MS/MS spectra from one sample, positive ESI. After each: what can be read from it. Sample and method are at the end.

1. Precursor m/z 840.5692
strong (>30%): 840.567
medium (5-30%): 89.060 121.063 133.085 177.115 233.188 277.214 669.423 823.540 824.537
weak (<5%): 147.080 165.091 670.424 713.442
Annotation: Ion formula probably C42H82NO15+. Confidence 0.58. Eluted at 13.8 min.
Ranked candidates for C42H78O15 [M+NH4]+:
- Triton X-100.14, CC(C)(C)CC(C)(C)c1ccc(OCCOCCOCCOCCOCCOCCOCCOCCOCCOCCOCCOCCOCCOCCO)cc1 12%
- CCCCCCCCc1ccc(OCCOCCOCCOCCOCCOCCOCCOCCOCCOCCOCCOCCOCCOCCO)cc1 7%
- something else 81%
Annotated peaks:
- 840.567 = precursor
- 824.537 = C41H78NO15+ (loss of CH4)
- 823.540 = C42H79O15+ (loss of NH3)
- 277.214 = C18H29O2+
- 233.188 = C16H25O+
- 165.091 = C10H13O2+
- 147.080 = C10H11O+
- 133.085 = C6H13O3+
- 121.063 = C8H9O+
- 89.060 = C4H9O2+

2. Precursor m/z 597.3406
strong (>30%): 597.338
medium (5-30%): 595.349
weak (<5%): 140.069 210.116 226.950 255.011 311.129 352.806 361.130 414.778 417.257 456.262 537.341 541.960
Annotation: Ion formula C30H54KO9+; adduct and structure open. Another ion of the same compound would help confirm this. Eluted at 13.8 min.

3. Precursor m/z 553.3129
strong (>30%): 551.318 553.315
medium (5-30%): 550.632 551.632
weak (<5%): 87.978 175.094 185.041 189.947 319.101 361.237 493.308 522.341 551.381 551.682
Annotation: Ion formula probably C28H50KO8+. Another ion of the same compound would help confirm this. Eluted at 13.8 min.

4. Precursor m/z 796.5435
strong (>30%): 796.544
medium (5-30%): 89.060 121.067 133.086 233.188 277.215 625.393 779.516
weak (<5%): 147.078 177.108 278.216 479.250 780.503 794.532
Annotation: Ion formula probably C40H78NO14+. Confidence 0.56. Eluted at 13.8 min.
Annotated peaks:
- 796.544 = precursor
- 780.503 = C39H74NO14+ (loss of CH4)
- 779.516 = C40H75O14+ (loss of NH3)
- 479.250 = C22H39O11+
- 277.215 = C18H29O2+
- 233.188 = C16H25O+
- 133.086 = C6H13O3+
- 89.060 = C4H9O2+

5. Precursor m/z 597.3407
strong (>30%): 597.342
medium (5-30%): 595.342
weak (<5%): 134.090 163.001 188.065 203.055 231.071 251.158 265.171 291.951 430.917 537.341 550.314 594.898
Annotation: Ion formula C30H54KO9+; adduct and structure open. Another ion of the same compound would help confirm this. Eluted at 13.8 min.

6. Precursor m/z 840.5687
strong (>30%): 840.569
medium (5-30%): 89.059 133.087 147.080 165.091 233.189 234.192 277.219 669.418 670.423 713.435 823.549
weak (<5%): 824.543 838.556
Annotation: Ion formula C42H82NO15+; adduct and structure open. This scan alone may not settle the call. Confidence 0.91. Eluted at 13.8 min.
Annotated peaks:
- 840.569 = precursor
- 713.435 = C34H65O15+
- 233.189 = C16H25O+
- 165.091 = C10H13O2+
- 147.080 = C10H11O+
- 89.059 = C4H9O2+

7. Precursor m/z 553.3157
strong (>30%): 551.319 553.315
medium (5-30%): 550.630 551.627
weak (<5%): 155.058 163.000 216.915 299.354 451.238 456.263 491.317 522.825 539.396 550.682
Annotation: Ion formula probably C28H50KO8+. Another ion of the same compound would help confirm this. Eluted at 13.8 min.

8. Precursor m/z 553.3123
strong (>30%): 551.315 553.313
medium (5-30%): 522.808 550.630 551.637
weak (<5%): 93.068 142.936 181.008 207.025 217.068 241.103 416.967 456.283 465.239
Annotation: Ion formula probably C28H50KO8+. Another ion of the same compound would help confirm this. Eluted at 13.9 min.

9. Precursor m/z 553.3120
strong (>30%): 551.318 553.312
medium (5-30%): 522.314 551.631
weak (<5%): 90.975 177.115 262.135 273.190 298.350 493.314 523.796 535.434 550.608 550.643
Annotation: Ion formula probably C28H50KO8+. Another ion of the same compound would help confirm this. Eluted at 13.9 min.

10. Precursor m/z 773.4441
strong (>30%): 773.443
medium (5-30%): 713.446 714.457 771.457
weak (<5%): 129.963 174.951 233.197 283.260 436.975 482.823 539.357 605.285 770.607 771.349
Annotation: Ion formula probably C41H66NaO12+. Eluted at 13.9 min.

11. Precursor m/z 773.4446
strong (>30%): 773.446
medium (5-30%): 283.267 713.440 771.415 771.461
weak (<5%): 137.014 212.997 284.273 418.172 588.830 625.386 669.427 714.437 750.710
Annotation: Ion formula probably C41H66NaO12+. This scan alone may not settle the call. Eluted at 13.9 min.

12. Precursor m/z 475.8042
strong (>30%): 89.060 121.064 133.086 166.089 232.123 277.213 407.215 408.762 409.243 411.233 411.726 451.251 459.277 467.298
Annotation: Low-mass fragments fit 89.060 C4H9O2+. Possible markers: 89.060 (polyethylene glycol unit). Eluted at 13.9 min.

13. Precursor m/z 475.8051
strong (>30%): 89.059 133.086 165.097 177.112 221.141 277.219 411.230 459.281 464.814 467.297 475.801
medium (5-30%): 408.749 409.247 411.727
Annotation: Low-mass fragments fit 89.059 C4H9O2+. Possible markers: 89.059 (polyethylene glycol unit). Eluted at 13.8 min.

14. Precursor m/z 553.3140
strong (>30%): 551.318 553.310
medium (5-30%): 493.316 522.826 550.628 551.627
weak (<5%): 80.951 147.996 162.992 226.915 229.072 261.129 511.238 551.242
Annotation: Ion formula probably C28H50KO8+. Another ion of the same compound would help confirm this. Eluted at 13.9 min.

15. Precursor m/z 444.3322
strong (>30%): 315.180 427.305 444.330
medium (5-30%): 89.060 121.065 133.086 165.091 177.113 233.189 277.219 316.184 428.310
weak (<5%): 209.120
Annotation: [M+NH4]+ of C24H42O6, probably CC(C)(C)CC(C)(C)c1ccc(OCCOCCOCCOCCOCCO)cc1. Likely class: Benzene and substituted derivatives. Confidence 0.75. Eluted at 13.8 min.
Ranked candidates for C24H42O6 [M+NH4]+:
- CC(C)(C)CC(C)(C)c1ccc(OCCOCCOCCOCCOCCO)cc1 75%
- CCCCCC(C)(C)c1ccc(OCCOCCOCCOCCOCCO)cc1 5%
- something else 20%
Annotated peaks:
- 444.330 = precursor
- 427.305 = C24H43O6+ (loss of NH3)
- 315.180 = C16H27O6+ (piece *c1ccc(OCCOCCOCCOCCOCCO)cc1)
- 233.189 = C16H25O+ (piece *CCOc1ccc(C(C)(C)CC(C)(C)C)cc1)
- 165.091 = C10H13O2+
- 121.065 = C8H9O+

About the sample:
Species: Citrus sinensis
MS platform: maXis 4G
Extract: ethanol (100%)
Material: leaf
Title: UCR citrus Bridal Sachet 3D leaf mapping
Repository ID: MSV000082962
